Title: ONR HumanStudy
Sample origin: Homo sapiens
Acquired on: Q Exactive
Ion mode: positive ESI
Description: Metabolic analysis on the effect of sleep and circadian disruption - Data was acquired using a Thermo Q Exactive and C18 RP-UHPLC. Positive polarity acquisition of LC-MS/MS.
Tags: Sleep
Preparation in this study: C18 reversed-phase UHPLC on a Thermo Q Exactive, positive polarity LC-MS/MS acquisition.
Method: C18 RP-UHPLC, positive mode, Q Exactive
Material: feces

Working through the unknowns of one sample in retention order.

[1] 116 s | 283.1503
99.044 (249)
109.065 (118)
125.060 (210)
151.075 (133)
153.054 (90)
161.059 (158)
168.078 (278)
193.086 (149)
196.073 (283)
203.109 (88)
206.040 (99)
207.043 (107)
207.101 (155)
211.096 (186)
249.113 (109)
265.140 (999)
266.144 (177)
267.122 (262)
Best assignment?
Mass differences fit H2O to 265.140. No formula scored well. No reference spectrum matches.

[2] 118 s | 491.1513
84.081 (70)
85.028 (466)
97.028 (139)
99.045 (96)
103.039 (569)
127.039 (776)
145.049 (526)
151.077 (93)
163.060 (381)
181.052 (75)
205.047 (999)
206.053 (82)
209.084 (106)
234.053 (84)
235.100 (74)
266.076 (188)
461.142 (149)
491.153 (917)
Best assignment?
Mass differences fit CH2O to 461.142. Fragments with one fitting formula: 103.039 C4H7O3+, 99.045 C5H7O2+, 85.028 C4H5O2+, 84.081 C5H10N+. No formula scored well. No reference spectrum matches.

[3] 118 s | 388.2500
70.066 (82)
84.081 (122)
89.060 (999) (C4H9O2+ (piece *CCOCCO))
95.050 (38)
107.086 (38)
116.072 (85)
123.045 (66) (C7H7O2+)
123.081 (57) (C8H11O+)
125.097 (61) (C8H13O+)
133.086 (604) (C6H13O3+ (piece *CCOCCOCCO))
137.098 (91)
149.098 (89)
149.133 (43) (C11H17+)
167.071 (39)
177.112 (180) (C8H17O4+ (piece *CCOCCOCCOCCO))
191.146 (101)
209.153 (132) (C13H21O2+ (C3H17NO7 lost))
371.228 (209) (C16H35O9+ (NH3 lost))
What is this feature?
Likely Octaethylene glycol, OCCOCCOCCOCCOCCOCCOCCOCCO (C16H34O9, [M+NH4]+). This scan alone may not settle the call.
Candidates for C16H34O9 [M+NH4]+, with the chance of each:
83% Octaethylene glycol, OCCOCCOCCOCCOCCOCCOCCOCCO
17% other

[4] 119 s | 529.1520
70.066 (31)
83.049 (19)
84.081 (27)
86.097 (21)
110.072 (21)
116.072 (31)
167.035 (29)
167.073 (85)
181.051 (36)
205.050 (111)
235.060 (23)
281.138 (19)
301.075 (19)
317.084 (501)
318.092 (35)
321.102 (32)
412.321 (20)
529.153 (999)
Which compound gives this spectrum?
Mass differences fit C12H20O10 to 205.050. Fragments with one fitting formula: 116.072 C5H10NO2+, 84.081 C5H10N+, 70.066 C4H8N+. No formula scored well. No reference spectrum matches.

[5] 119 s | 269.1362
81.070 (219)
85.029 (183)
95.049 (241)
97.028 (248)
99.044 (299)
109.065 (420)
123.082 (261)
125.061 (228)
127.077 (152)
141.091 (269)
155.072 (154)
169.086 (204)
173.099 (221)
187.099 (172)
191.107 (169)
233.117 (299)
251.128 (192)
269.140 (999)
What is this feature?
Mass differences fit 2 H2O to 233.117. Fragments with one fitting formula: 85.029 C4H5O2+, 81.070 C6H9+. No formula scored well. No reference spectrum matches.

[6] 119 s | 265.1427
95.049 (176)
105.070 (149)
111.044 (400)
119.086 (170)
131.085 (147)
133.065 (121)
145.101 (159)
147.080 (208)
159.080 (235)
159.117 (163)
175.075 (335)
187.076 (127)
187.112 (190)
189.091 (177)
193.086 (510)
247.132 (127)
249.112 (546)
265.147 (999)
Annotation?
Mass differences fit H2O to 247.132, C6H10O4 to 119.086. Tentative formulas, best first: C15H21O4+, score 0.87. Assuming C15H21O4+: peaks explained: 249.112 C14H17O4+, 247.132 C15H19O3+, 193.086 C11H13O3+, 189.091 C12H13O2+, 187.112 C13H15O+, 187.076 C12H11O2+, 175.075 C11H11O2+, 159.117 C12H15+, 159.080 C11H11O+, 147.080 C10H11O+, 145.101 C11H13+, 133.065 C9H9O+, 131.085 C10H11+, 119.086 C9H11+, 111.044 C6H7O2+, 105.070 C8H9+, 95.049 C6H7O+. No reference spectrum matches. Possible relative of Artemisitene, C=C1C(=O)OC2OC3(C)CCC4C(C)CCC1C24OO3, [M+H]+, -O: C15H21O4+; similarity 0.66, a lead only.

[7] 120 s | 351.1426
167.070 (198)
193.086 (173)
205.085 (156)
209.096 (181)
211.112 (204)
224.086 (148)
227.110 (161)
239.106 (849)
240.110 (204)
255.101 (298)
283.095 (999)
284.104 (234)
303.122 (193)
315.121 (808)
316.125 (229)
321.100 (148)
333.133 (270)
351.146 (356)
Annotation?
Mass differences fit H2O to 333.133, 2 H2O to 315.121, C6H10O4 to 205.085. No formula scored well. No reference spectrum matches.

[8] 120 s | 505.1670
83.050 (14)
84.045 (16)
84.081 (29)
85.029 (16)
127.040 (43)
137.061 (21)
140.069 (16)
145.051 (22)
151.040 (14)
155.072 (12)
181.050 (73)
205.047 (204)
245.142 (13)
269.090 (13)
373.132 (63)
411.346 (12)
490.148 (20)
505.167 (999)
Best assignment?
Fragments with one fitting formula: 85.029 C4H5O2+, 84.081 C5H10N+, 84.045 C4H6NO+, 83.050 C5H7O+. No formula scored well. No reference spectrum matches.

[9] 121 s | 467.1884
85.029 (39) (C4H5O2+)
95.050 (66) (C6H7O+)
123.044 (217) (C7H7O2+)
137.061 (37) (C8H9O2+)
151.039 (125) (C8H7O3+)
155.070 (204) (C8H11O3+)
163.076 (18) (C10H11O2+)
167.070 (115) (C9H11O3+)
169.062 (38) (C10H10NaO+)
181.050 (140) (C9H9O4+)
183.065 (398) (C9H11O4+)
193.051 (20)
208.076 (54)
213.115 (51)
225.079 (87)
232.074 (24)
447.355 (44)
467.189 (999) (C21H32NaO10+ precursor)
What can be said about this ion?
Tentatively dihydrophaseic acid 4-O-glucoside, CC(C=CC1(O)C2(C)COC1(C)CC(OC1OC(CO)C(O)C(O)C1O)C2)=CC(=O)O or a related isomer (C21H32O10, [M+Na]+). Likely class: Prenol lipids. This ion alone may not settle the call.

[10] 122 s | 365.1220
70.066 (60)
84.081 (88)
86.097 (56)
116.072 (53)
153.056 (143)
165.055 (95) (C9H9O3+)
167.034 (977) (C8H7O4+ (C10H14O4 lost))
167.070 (107) (C9H11O3+ (C9H10O5 lost))
168.039 (90)
179.070 (251) (C10H11O3+ (C8H10O5 lost))
181.052 (63)
193.049 (120) (C10H9O4+ (C8H12O4 lost))
207.065 (999) (C11H11O4+ (C7H10O4 lost))
208.069 (149)
259.100 (71)
287.091 (90) (C16H15O5+ (C2H6O3 lost))
319.117 (156) (C17H19O6+ (CH2O2 lost))
347.119 (69)
Annotation?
Tentative composition C18H21O8+.

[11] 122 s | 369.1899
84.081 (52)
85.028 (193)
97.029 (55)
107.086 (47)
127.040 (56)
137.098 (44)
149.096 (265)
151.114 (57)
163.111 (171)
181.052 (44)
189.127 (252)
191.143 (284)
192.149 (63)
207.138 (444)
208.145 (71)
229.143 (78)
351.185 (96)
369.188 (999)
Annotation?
Mass differences fit C6H10O5 to 207.138, C6H12O6 to 189.127. Fragments with one fitting formula: 107.086 C8H11+, 85.028 C4H5O2+, 84.081 C5H10N+. No formula scored well. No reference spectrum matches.

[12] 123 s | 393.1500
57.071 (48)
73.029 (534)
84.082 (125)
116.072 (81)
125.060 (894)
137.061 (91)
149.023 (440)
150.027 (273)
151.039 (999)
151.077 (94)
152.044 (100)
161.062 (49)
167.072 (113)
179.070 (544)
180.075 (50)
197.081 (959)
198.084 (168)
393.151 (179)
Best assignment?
The ion at 197.081 would be the monomer if this is a proton-bound dimer. Fragments with one fitting formula: 116.072 C5H10NO2+, 84.082 C5H10N+, 73.029 C3H5O2+. No formula scored well. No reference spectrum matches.

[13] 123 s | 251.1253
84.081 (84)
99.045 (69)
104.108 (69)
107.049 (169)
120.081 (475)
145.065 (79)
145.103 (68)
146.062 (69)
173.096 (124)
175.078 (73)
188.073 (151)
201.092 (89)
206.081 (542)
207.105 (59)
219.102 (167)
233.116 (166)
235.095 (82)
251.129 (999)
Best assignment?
Mass differences fit H2O to 233.116. Fragments with one fitting formula: 120.081 C8H10N+, 104.108 C5H14NO+, 99.045 C5H7O2+, 84.081 C5H10N+. Often a marker: 120.081 (phenylalanine immonium), 84.081 (lysine or pipecolate immonium); isomers are possible. No formula scored well. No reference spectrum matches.

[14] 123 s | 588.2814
85.028 (145) (C4H5O2+)
121.101 (155) (C9H13+)
161.059 (194) (C10H9O2+)
163.112 (362) (C11H15O+)
167.070 (137) (C9H11O3+)
181.087 (139) (C10H13O3+)
181.122 (692) (C11H17O2+)
182.128 (125)
185.117 (109) (C10H17O3+)
189.091 (276) (C12H13O2+)
191.107 (298) (C12H15O2+)
207.102 (476) (C12H15O3+)
209.082 (121) (C11H13O4+)
209.117 (455) (C12H17O3+)
227.128 (999) (C12H19O4+)
228.131 (109)
245.138 (418) (C12H21O5+)
263.148 (676) (C12H23O6+)
Identity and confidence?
Tentative composition C24H46NO15+. This scan alone may not settle the call.

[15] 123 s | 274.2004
83.086 (24)
95.049 (29)
97.064 (23)
97.101 (55) (C7H13+ (C7H15NO4 lost))
99.044 (25)
111.080 (24)
125.096 (54) (C8H13O+ (C6H15NO3 lost))
126.091 (44) (C7H12NO+ (C7H16O3 lost))
141.055 (64) (C7H9O3+ (C7H19NO lost))
181.086 (21)
205.121 (30)
215.128 (999) (C11H19O4+ (C3H9N lost))
216.131 (146)
221.118 (25)
223.132 (47)
239.128 (31)
241.143 (49)
274.201 (426) (C14H28NO4+ precursor)
Identity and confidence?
C14H28NO4+; most likely C14H28NO4 as [M]+. No structure assigned.
Candidates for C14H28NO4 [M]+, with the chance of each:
11% 2-(8-carboxyoctanoyloxy)ethyl-trimethylazanium, C[N+](C)(C)CCOC(=O)CCCCCCCC(=O)O (in silico)
89% other

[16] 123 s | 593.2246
123.045 (110) (C7H7O2+)
154.004 (45)
163.041 (43)
167.071 (74) (C9H11O3+)
181.051 (120)
204.078 (138)
205.047 (675) (C9H10NaO4+)
285.135 (223) (C14H21O6+)
287.057 (41) (C15H11O6+)
307.120 (56) (C16H19O6+)
309.133 (45)
349.115 (136) (C14H21O10+)
381.117 (87)
395.140 (54)
431.168 (546) (C21H28NaO8+ (C6H10O5 lost))
432.180 (147)
447.185 (82)
593.224 (999) (C27H38NaO13+ precursor)
Best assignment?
Tentative composition C27H38NaO13+. This scan alone may not settle the call.

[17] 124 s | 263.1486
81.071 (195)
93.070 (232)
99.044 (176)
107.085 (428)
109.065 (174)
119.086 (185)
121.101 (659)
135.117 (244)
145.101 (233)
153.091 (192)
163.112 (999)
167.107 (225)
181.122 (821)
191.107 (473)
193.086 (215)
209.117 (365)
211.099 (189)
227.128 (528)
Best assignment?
Mass differences fit 2 H2O to 227.128, 3 H2O to 209.117. Fragments with one fitting formula: 145.101 C11H13+, 135.117 C10H15+, 121.101 C9H13+, 119.086 C9H11+, 107.085 C8H11+, 93.070 C7H9+, 81.071 C6H9+. No formula scored well. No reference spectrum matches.

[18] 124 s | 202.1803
71.086 (29)
143.107 (999) (C8H15O2+ (C3H9N lost))
144.110 (114)
202.180 (179) (C11H24NO2+ precursor)
Annotation?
[M]+ of C11H24NO2; best candidate, uncertain: Hexanoylcholine, CCCCCC(=O)OCC[N+](C)(C)C.
Candidates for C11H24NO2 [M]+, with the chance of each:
51% Hexanoylcholine, CCCCCC(=O)OCC[N+](C)(C)C
49% other

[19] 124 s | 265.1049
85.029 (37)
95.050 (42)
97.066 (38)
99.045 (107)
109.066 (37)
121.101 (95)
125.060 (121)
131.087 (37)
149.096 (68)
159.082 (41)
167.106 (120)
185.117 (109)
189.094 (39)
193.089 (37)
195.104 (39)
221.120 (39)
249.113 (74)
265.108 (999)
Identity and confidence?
Fragments with one fitting formula: 121.101 C9H13+, 99.045 C5H7O2+, 97.066 C6H9O+, 95.050 C6H7O+, 85.029 C4H5O2+. No formula scored well. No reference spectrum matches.

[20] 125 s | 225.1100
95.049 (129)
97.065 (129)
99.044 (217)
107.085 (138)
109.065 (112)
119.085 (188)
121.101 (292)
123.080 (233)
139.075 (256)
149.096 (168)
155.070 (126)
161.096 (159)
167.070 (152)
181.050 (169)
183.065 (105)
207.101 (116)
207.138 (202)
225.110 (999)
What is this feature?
Fragments with one fitting formula: 119.085 C9H11+, 107.085 C8H11+. No formula scored well. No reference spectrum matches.

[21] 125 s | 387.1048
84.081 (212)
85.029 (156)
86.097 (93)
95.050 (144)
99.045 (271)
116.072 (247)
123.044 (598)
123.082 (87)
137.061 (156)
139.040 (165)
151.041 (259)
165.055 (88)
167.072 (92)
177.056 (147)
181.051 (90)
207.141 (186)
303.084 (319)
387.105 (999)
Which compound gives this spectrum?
Fragments with one fitting formula: 123.082 C8H11O+, 116.072 C5H10NO2+, 99.045 C5H7O2+, 86.097 C5H12N+, 85.029 C4H5O2+, 84.081 C5H10N+. Often a marker: 86.097 (leucine or isoleucine immonium), 84.081 (lysine or pipecolate immonium); isomers are possible. No formula scored well. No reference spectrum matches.

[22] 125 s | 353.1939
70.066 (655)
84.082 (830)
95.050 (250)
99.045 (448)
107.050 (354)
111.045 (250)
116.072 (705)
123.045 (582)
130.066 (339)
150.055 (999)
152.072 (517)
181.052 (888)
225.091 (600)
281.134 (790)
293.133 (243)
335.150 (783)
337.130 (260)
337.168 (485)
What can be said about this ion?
Fragments with one fitting formula: 130.066 C9H8N+, 123.045 C7H7O2+, 116.072 C5H10NO2+, 84.082 C5H10N+, 70.066 C4H8N+. Often a marker: 130.066 (indole methylene), 84.082 (lysine or pipecolate immonium), 70.066 (proline immonium); isomers are possible. No formula scored well. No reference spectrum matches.

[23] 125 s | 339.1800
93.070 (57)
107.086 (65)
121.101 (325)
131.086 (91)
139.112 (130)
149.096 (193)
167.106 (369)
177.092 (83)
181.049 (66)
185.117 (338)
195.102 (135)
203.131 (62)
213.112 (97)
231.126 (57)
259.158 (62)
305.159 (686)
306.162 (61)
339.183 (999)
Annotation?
Fragments with one fitting formula: 131.086 C10H11+, 121.101 C9H13+, 107.086 C8H11+, 93.070 C7H9+. No formula scored well. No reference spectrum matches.

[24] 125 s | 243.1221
95.049 (485) (C6H7O+ (C6H12O4 lost))
99.044 (740) (C5H7O2+ (C7H12O3 lost))
107.086 (479) (C8H11+ (C4H8O5 lost))
109.065 (611) (C7H9O+ (C5H10O4 lost))
119.086 (798) (C9H11+ (C3H8O5 lost))
121.101 (713) (C9H13+ (C3H6O5 lost))
125.096 (601) (C8H13O+ (C4H6O4 lost))
137.096 (428) (C9H13O+ (C3H6O4 lost))
140.047 (540)
149.096 (693) (C10H13O+ (C2H6O4 lost))
155.070 (795) (C8H11O3+ (C4H8O2 lost))
161.096 (995) (C11H13O+ (CH6O4 lost))
179.109 (527)
181.050 (421) (C9H9O4+ (C3H10O lost))
189.091 (999) (C12H13O2+ (3 H2O lost))
207.102 (846) (C12H15O3+ (2 H2O lost))
207.138 (853)
243.121 (441) (C12H19O5+ precursor)
What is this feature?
Tentative composition C12H19O5+.

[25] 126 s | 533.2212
70.065 (78)
85.028 (73) (C4H5O2+)
127.039 (91) (C6H7O3+)
137.060 (999) (C8H9O2+)
149.060 (103) (C9H9O2+)
161.060 (231) (C10H9O2+)
167.070 (329) (C9H11O3+)
179.071 (73) (C10H11O3+)
181.049 (81) (C9H9O4+)
193.086 (76) (C11H13O3+)
217.086 (82) (C13H13O3+)
271.096 (381)
285.112 (113)
297.111 (109)
303.122 (95)
315.122 (128)
471.220 (81) (C21H36NaO10+ (CH2O3 lost))
533.222 (812) (C22H38NaO13+ precursor)
What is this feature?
C22H38NaO13+; most likely C22H38O13 as [M+Na]+. No structure assigned. This ion alone may not settle the call.
